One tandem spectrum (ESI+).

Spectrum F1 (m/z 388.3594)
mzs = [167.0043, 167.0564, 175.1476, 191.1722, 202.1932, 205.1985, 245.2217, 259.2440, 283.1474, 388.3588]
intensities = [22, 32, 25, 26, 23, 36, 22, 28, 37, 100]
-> Ion formula probably C26H46NO+. This scan alone may not settle the call. Some main peaks are unassigned, so the spectrum may be mixed. tR 8.5 min.

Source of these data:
Organism or sample type: Homo sapiens
Acquired on: maXis
Sample: dentition stage: Mixed; clinical group: healthy, caries free; extract: methanol-water (4:1); material: saliva; method: C18 reverse phase, ESI positive, maXis
Title: Children Saliva
